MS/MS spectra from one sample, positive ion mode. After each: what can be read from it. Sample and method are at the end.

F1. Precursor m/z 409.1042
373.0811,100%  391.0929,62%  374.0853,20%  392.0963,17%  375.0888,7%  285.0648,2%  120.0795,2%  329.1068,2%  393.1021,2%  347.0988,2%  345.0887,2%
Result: Formula candidates: C19H19F2N2O4S+ (score 0.77, explains 100%); C21H17N2O7+ (score 0.23, explains 86%). The first would be C19H18F2N2O4S as [M+H]+. If C19H19F2N2O4S+: main product ions: 391.0929 C19H17F2N2O3S+, 373.0811 C19H15F2N2O2S+. Neutral losses: H2O to 391.0929, 2 H2O to 373.0811. Eluted at 188 s.

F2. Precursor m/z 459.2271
459.2284,100% [C28H31N2O4+ (precursor)]  218.1157,50% [C13H16NO2+]  441.2183,15% [C28H29N2O3+ (H2O lost)]  442.2267,10%  204.1018,10% [C12H14NO2+]  347.1736,9% [C22H23N2O2+]  413.2187,9% [C27H29N2O2+ (CH2O2 lost)]  187.0972,9%  230.1179,9% [C14H16NO2+]  348.1799,8%  142.0645,8% [C10H8N+]  205.1066,7%  172.1103,7% [C12H14N+]  187.1337,7%  232.1349,6%  265.1341,6% [C17H17N2O+]  219.1174,6%  159.1031,5%  180.0999,5% [C10H14NO2+]  367.1718,4%  143.0821,4%  231.1284,4%
Result: Tentative composition C28H31N2O4+. Eluted at 225 s.

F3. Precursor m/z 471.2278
471.2284,100% [C29H31N2O4+ (precursor)]  218.1167,21% [C13H16NO2+]  238.0871,18%  187.0983,10%  205.1083,9%  137.0587,8% [C8H9O2+]  239.0891,6%  425.2236,5%  219.1192,3%  426.2242,3%  188.1427,2% [C13H18N+]  190.0851,2% [C11H12NO2+]  206.0602,2% [C14H8NO+]  454.2205,2%  295.1415,2% [C18H19N2O2+]  127.0614,2%  237.0979,2%  453.2195,2%  206.1122,1%  232.1317,1% [C14H18NO2+]  397.1861,1% [C26H25N2O2+ (C3H6O2 lost)]  143.0871,1%  204.1060,1%  160.1117,1% [C11H14N+]  158.0940,1% [C11H12N+]  188.1038,1%  208.0758,1% [C14H10NO+]
Result: Tentative composition C29H31N2O4+. Eluted at 261 s.

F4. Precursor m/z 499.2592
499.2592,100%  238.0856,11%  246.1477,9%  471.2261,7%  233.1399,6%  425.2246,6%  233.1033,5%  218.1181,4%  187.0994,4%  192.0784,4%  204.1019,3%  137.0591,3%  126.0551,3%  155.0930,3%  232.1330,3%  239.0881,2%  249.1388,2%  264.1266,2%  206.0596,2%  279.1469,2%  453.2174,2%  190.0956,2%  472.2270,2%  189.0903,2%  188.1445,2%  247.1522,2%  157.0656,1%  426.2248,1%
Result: Neutral losses: C2H4 to 471.2261, C2H6O to 453.2174. Low-mass fragments fit 126.0551 C6H8NO2+. Eluted at 305 s.

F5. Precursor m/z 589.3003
299.1383,100% [C17H19N2O3+]  180.1003,46% [C10H14NO2+]  300.1410,21%  464.2160,19%  303.1706,17%  301.1544,10%  297.1255,9% [C22H17O+]  465.2202,8%  304.1735,4%  181.1051,3%  124.0720,3%
Result: [M+H]+ of C33H40N4O6; a weak lead is C=CC1=C(C)C(Cc2[nH]c(Cc3[nH]c(C=C4NC(=O)C(C)=C4CC)c(C)c3CCC(=O)O)c(CCC(=O)O)c2C)NC1=O or something close to it. Likely class: Tetrapyrroles and derivatives. Eluted at 396 s.

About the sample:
Sample origin: Homo sapiens
Mass spectrometer: impact
Study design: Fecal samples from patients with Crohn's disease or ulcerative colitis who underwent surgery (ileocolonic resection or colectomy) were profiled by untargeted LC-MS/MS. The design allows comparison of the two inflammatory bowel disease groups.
Run details: clinical group: Crohn's disease; treatment: surgery (ileocolonic resection or colectomy); material: feces
Project: SEED Grants - IBD Fecal
